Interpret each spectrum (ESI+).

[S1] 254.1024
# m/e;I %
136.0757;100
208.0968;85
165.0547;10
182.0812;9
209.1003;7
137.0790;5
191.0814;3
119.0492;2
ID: [M+H]+ of C12H15NO5, probably N-Lactoyl-tyrosine (N-Lac-Tyr), CC(O)C(=O)NC(Cc1ccc(O)cc1)C(=O)O. Class: Carboxylic acids and derivatives. Retention time: 1.7 min.
Possible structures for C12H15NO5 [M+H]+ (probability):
  N-Lactoyl-tyrosine (N-Lac-Tyr), CC(O)C(=O)NC(Cc1ccc(O)cc1)C(=O)O (90%)
  none of these (10%)

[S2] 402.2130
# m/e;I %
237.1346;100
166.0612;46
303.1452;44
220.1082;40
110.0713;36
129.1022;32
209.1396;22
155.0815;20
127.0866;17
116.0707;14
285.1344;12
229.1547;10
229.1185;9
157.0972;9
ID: Main product ions: 303.1452 C15H19N4O3+, 237.1346 C11H17N4O2+, 220.1082 C11H14N3O2+, 209.1396 C10H17N4O+, 166.0612 C7H8N3O2+, 110.0713 C5H8N3+. Best ion formula, uncertain: C20H28N5O4+. Retention time: 1.7 min.

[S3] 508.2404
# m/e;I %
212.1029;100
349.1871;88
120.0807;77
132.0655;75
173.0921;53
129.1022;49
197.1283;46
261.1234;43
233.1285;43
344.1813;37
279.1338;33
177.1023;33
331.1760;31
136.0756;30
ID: Best ion formula, uncertain: C23H34N5O8+. Retention time: 1.7 min.

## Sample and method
Organism or sample type: Bacillus sp. OK077
MS platform: Q Exactive
Sample: extract: methanol-water (1:1); strain: Bacillus sp. OK077; method: C18 reverse phase, positive mode, Q Exactive; medium: R2A; material: culture supernatant
Project: Populus trees 153 microbial isolates
Keywords: Populus tree, Plant-microbiome
Accession: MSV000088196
